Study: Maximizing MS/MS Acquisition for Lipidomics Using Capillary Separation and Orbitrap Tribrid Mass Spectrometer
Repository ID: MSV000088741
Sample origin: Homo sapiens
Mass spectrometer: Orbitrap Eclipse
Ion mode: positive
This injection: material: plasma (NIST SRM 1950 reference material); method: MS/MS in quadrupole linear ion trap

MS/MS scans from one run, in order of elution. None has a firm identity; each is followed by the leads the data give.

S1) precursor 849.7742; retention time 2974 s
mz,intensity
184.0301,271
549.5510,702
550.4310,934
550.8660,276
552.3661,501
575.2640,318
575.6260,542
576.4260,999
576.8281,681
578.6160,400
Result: Best ion formula, uncertain: C53H102NO6+. The selected precursor is its M+1 isotope peak.

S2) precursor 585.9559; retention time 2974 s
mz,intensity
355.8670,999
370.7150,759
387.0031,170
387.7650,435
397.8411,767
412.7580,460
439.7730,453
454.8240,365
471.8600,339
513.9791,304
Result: Likely inorganic or metal-containing ion.

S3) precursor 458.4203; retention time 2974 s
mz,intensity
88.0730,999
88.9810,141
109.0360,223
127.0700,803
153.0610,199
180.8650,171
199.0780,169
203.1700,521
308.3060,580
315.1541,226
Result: Best ion formula, uncertain: C27H56NO4+. Much of the strong signal is not assigned to this ion.

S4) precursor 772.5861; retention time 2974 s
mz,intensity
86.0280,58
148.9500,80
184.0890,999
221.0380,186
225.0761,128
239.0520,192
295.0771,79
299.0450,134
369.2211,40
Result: Best ion formula, uncertain: C43H83NO8P+.

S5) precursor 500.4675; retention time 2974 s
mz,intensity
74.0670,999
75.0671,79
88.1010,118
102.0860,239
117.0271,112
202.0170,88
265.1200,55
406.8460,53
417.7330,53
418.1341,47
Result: Best ion formula, uncertain: C30H62NO4+. Much of the strong signal is not assigned to this ion.

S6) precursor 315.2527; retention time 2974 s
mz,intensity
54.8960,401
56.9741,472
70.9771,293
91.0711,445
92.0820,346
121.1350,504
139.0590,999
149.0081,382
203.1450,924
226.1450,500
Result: Not annotated.

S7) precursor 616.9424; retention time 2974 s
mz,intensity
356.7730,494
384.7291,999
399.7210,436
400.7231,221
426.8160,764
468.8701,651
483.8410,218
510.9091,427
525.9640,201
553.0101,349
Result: Likely inorganic or metal-containing ion.

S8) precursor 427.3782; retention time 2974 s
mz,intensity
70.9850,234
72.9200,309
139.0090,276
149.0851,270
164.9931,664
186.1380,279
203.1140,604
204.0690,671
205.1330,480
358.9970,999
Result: Ion formula C26H51O4+; adduct and structure open. This scan alone may not settle the call. Much of the strong signal is not assigned to this ion.

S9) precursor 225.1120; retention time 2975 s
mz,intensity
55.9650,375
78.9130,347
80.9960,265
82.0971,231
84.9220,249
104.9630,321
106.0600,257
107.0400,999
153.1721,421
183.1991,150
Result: Ion formula C12H17O4+; adduct and structure open. This scan alone may not settle the call. Much of the strong signal is not assigned to this ion.

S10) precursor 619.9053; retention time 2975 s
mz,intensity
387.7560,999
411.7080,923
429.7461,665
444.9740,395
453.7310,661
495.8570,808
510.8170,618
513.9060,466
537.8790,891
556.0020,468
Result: Likely inorganic or metal-containing ion.

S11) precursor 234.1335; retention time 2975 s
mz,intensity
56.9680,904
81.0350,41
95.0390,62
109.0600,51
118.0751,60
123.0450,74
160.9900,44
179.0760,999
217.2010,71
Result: Best ion formula, uncertain: C10H20NO5+. Much of the strong signal is not assigned to this ion.

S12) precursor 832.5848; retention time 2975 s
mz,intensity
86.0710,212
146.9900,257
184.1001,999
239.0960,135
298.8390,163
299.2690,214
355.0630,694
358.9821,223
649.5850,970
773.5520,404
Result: Best ion formula, uncertain: C48H83NO8P+. This scan alone may not settle the call.

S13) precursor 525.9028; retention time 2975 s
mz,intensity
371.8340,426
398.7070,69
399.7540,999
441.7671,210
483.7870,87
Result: Likely inorganic or metal-containing ion.

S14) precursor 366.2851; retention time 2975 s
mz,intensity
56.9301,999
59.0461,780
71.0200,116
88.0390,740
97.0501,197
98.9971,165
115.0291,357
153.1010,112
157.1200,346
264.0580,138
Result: No confident match or formula.

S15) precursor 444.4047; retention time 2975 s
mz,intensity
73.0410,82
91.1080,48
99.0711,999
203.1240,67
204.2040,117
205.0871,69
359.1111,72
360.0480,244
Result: Best ion formula, uncertain: C26H54NO4+. Much of the strong signal is not assigned to this ion.

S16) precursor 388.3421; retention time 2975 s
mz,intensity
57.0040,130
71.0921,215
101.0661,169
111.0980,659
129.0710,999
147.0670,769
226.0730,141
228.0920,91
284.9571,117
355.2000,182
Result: Best ion formula, uncertain: C22H46NO4+.

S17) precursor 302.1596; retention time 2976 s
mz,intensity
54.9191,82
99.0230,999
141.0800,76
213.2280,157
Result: Ion C14H24NO6+, likely [M+NH4]+ of C14H20O6; structure open. This scan alone may not settle the call.

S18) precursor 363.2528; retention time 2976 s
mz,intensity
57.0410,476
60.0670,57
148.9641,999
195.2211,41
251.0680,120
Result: Ion formula C22H35O4+; adduct and structure open. This scan alone may not settle the call. Much of the strong signal is not assigned to this ion.

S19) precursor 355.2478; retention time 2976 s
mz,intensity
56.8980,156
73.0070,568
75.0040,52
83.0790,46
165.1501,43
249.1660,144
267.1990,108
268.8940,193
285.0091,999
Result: Likely siloxane background ion. This scan alone may not settle the call.

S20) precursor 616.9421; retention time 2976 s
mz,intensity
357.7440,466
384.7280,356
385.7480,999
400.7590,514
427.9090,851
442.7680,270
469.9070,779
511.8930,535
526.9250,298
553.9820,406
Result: Likely inorganic or metal-containing ion.

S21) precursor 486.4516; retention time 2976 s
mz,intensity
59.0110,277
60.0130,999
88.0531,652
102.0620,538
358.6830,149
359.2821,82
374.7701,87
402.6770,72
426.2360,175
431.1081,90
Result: Best ion formula, uncertain: C29H60NO4+. This scan alone may not settle the call. Much of the strong signal is not assigned to this ion.

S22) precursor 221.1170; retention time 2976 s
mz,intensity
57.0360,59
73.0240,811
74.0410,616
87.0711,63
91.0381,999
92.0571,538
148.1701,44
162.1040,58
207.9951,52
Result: Ion C13H17O3+, likely [M+H]+ of C13H16O3; structure open. Much of the strong signal is not assigned to this ion.

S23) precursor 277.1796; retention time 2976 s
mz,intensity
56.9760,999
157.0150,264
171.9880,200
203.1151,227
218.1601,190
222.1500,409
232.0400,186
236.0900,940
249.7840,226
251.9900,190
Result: Best ion formula, uncertain: C17H25O3+. This scan alone may not settle the call. Much of the strong signal is not assigned to this ion.

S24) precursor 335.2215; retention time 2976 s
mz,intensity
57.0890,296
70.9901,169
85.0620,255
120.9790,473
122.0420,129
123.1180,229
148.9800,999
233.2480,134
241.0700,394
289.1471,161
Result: Best ion formula, uncertain: C20H31O4+. This scan alone may not settle the call.

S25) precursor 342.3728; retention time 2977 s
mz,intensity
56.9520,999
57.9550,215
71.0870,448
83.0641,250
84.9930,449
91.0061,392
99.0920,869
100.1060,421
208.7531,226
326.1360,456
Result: No annotation.

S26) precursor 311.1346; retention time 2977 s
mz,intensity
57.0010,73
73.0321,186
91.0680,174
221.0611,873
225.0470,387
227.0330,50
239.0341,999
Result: Likely siloxane background ion. This scan alone may not settle the call.

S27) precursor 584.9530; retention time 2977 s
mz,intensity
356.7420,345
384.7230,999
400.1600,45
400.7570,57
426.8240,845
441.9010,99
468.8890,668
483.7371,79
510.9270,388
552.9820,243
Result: Likely inorganic or metal-containing ion.

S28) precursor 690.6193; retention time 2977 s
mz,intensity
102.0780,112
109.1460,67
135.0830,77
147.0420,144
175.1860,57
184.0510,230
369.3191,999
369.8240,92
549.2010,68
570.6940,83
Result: Best ion formula, uncertain: C47H80NO2+. This scan alone may not settle the call. Much of the strong signal is not assigned to this ion.

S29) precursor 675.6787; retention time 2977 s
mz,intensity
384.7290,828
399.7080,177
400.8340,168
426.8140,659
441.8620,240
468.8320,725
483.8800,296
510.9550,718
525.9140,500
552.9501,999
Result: Likely inorganic or metal-containing ion.

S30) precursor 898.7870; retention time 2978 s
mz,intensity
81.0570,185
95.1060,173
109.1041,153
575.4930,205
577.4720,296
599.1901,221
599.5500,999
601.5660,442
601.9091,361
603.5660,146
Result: Best ion formula, uncertain: C57H104NO6+.

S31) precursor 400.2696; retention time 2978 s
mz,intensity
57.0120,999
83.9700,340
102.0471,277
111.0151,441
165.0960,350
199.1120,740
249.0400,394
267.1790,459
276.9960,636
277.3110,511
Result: Peaks explained: 267.1790 C12H27O6+, 199.1120 C14H15O+. Best ion formula, uncertain: C21H38NO6+. Much of the strong signal is not assigned to this ion.

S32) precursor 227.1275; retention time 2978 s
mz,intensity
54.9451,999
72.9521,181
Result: Ion formula C12H19O4+; adduct and structure open. This scan alone may not settle the call. Much of the strong signal is not assigned to this ion.

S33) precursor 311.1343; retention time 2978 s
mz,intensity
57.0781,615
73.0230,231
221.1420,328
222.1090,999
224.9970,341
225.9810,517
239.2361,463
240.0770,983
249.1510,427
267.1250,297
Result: Likely siloxane background ion. This scan alone may not settle the call.

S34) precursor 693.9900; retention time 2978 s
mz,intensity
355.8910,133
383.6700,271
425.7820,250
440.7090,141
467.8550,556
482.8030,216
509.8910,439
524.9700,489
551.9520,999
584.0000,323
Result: Likely inorganic or metal-containing ion.
